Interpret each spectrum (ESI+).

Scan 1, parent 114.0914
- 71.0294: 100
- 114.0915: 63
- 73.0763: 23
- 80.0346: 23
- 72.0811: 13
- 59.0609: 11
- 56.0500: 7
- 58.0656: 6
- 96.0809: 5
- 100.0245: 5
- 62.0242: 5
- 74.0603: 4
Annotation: Tentative composition C6H12NO+. Some main peaks are unassigned, so the spectrum may be mixed. Elutes at 5.8 min.

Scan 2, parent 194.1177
- 194.1174: 100 C11H16NO2+ precursor
- 135.0442: 55 C8H7O2+ (loss of C3H9N)
- 58.0656: 17 C3H8N+
- 107.0491: 3 C7H7O+ (loss of C4H9NO)
- 135.0913: 3
- 89.0597: 2
Annotation: C11H16NO2+; most likely C11H16NO2 as [M]+. No structure assigned. Elutes at 5.8 min.
Chance of each structure for C11H16NO2 [M]+: (4-carboxyphenyl)methyl-trimethylazanium, C[N+](C)(C)Cc1ccc(C(=O)O)cc1 (0.57) | (3-carboxyphenyl)methyl-trimethylazanium, C[N+](C)(C)Cc1cccc(C(=O)O)c1 (0.06) | none of these (0.37)

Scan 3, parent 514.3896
- 386.2694: 100 C24H36NO3+
- 105.0700: 37 C8H9+
- 258.1861: 36 C17H24NO+
- 59.0608: 12
- 80.9483: 9
- 161.1664: 7
- 158.8335: 7
- 209.0050: 7
Annotation: Tentative composition C32H52NO4+. Elutes at 5.8 min.

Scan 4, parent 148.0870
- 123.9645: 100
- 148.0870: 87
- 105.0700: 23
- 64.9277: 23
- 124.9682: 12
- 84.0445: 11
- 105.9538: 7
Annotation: Ion formula C8H10N3+; adduct and structure open. A better scan would help confirm this. Some main peaks are unassigned, so the spectrum may be mixed. Elutes at 5.9 min.

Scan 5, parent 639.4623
- 263.2004: 100 C17H27O2+
- 347.2585: 75 C22H35O3+
- 365.2694: 46 C22H37O4+
- 91.0544: 28 C7H7+
- 119.0854: 22 C9H11+
- 329.2468: 21
- 95.0856: 18 C7H11+
- 81.0700: 17 C6H9+
- 105.0699: 16 C8H9+
- 161.1331: 16 C12H17+
- 349.2729: 14
- 93.0701: 13 C7H9+
- 67.0547: 13 C5H7+
- 107.0856: 13 C8H11+
- 177.1275: 13 C12H17O+
- 79.0547: 12 C6H7+
- 131.0861: 12 C10H11+
- 319.2652: 12 C21H35O2+
- 279.1963: 11 C17H27O3+
- 173.1333: 11 C13H17+
- 133.1017: 11 C10H13+
- 121.1014: 10 C9H13+
Annotation: Tentative composition C38H64NaO6+. This ion alone may not settle the call. Elutes at 5.8 min.

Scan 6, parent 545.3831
- 347.2585: 100 C22H35O3+
- 509.3618: 36 C33H49O4+ (loss of 2 H2O)
- 105.0697: 33 C8H9+
- 527.3743: 28 C33H51O5+ (loss of H2O)
- 258.1851: 26
- 386.2684: 13
- 205.1582: 13 C14H21O+
- 179.1433: 10 C12H19O+
- 348.2628: 10
- 71.0860: 9 C5H11+
- 67.0545: 9 C5H7+
- 81.0702: 8 C6H9+
- 119.0853: 7 C9H11+
- 303.3100: 7
- 269.0936: 7
- 303.2720: 6
- 223.2337: 6
- 234.1354: 6
- 95.0852: 6 C7H11+
Annotation: Tentative composition C33H53O6+. Elutes at 5.8 min.

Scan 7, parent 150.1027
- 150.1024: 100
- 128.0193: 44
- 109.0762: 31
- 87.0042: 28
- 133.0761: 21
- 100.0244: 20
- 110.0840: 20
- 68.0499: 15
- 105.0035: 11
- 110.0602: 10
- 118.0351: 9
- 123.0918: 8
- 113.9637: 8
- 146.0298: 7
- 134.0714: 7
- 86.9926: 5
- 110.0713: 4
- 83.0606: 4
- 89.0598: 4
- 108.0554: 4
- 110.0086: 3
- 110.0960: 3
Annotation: Ion formula C8H12N3+; adduct and structure open. A better scan would help confirm this. Elutes at 5.7 min.

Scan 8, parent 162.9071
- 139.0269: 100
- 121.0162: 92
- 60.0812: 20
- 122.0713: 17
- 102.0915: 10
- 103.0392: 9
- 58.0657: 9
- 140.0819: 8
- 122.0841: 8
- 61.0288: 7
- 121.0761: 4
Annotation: No confident formula. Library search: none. Elutes at 5.8 min.

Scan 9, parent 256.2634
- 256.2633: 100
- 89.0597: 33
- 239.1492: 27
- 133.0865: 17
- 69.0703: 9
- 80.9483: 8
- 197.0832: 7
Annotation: Tentative composition C16H34NO+. A better scan would help confirm this. Elutes at 5.9 min.

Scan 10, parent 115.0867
- 71.0294: 100
- 73.0763: 66 C3H9N2+ (loss of C2H2O)
- 59.0608: 25 C2H7N2+ (loss of C3H4O)
- 72.0811: 23 C4H10N+ (loss of HNCO)
- 80.0346: 21
- 72.0282: 19
- 56.0500: 19 C3H6N+ (loss of C2H5NO)
- 74.0603: 11 C3H8NO+ (loss of C2H3N)
- 70.0655: 7 C4H8N+ (loss of CH3NO)
- 60.0449: 6 C2H6NO+ (loss of C3H5N)
- 115.0866: 6 C5H11N2O+ precursor
- 62.0242: 5
- 67.0294: 4 C3H3N2+ (loss of C2H8O)
- 74.0967: 4
Annotation: C5H11N2O+; most likely C5H10N2O as [M+H]+. No structure assigned. Elutes at 5.8 min.
Chance of each structure for C5H10N2O [M+H]+: N-(1-aminopropylidene)acetamide, CCC(N)=NC(C)=O (0.06) | N-ethanimidoyl-N-methylacetamide, CC(=N)N(C)C(C)=O (0.05) | none of these (0.89)

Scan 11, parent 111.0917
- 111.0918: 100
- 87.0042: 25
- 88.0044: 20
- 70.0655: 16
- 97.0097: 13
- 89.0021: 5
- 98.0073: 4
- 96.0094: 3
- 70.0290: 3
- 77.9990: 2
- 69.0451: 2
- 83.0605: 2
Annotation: Ion formula C6H11N2+; adduct and structure open. A better scan would help confirm this. Elutes at 5.9 min.

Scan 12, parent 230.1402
- 230.1407: 100 C12H16N5+ precursor
- 148.0870: 32 C8H10N3+ (loss of C4H6N2)
- 189.1139: 19 C10H13N4+ (loss of C2H3N)
- 149.0711: 8
- 190.0979: 6
- 107.0606: 6 C6H7N2+
- 82.0654: 2 C5H8N+
- 172.0876: 1 C10H10N3+ (loss of C2H6N2)
Annotation: Tentative composition C12H16N5+. Elutes at 5.8 min.

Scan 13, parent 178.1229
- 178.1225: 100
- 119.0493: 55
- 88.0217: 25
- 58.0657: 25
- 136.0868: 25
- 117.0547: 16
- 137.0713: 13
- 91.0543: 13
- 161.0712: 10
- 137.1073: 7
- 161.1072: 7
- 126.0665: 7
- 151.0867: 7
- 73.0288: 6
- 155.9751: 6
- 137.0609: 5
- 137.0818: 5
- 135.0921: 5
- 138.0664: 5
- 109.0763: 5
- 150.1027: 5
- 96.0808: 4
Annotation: Ion formula C11H16NO+; adduct and structure open. A better scan would help confirm this. Elutes at 5.9 min.

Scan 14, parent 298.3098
- 298.3102: 100 C19H40NO+ precursor
- 256.2636: 69 C16H34NO+ (loss of C3H6)
- 257.2672: 22
- 70.0655: 5 C4H8N+
- 84.0810: 5 C5H10N+
- 69.0702: 5 C5H9+
- 83.0857: 4 C6H11+
- 97.1011: 3 C7H13+
- 102.0914: 3 C5H12NO+
- 55.0548: 3 C4H7+
- 57.0705: 3 C4H9+
Annotation: C19H40NO+; most likely C19H39NO as [M+H]+. No structure assigned. Elutes at 5.8 min.

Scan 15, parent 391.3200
- 391.3213: 100 C25H43O3+ precursor
- 149.0235: 45
- 179.1432: 35 C12H19O+
- 123.0806: 34 C8H11O+
- 73.0287: 24 C3H5O2+
- 71.0859: 14 C5H11+
- 57.0704: 10 C4H9+
- 335.2583: 9 C21H35O3+ (loss of C4H8)
- 151.0968: 8
- 95.0855: 8 C7H11+
- 89.0598: 8
- 359.2927: 8
- 81.0700: 6 C6H9+
- 69.0703: 5 C5H9+
- 167.0342: 5
- 109.1012: 4 C8H13+
- 83.0858: 4 C6H11+
- 109.0653: 4 C7H9O+
- 121.1014: 4 C9H13+
- 107.0855: 4 C8H11+
- 161.1327: 3 C12H17+
- 93.0701: 2 C7H9+
Annotation: Tentative composition C25H43O3+. Elutes at 5.8 min.
Chance of each structure for C25H42O3 [M+H]+: CCCCCc1oc(C=CCCCCCCCCCCC(=O)OC)c(C)c1C (in silico) (0.21) | none of these (0.79)

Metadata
Source given for the study: environmental samples
Mass spectrometer: Q Exactive
Preparation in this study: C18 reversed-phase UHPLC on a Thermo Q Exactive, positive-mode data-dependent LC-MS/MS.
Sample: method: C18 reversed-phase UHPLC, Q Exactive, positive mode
Study: EMP 500 Metabolomics
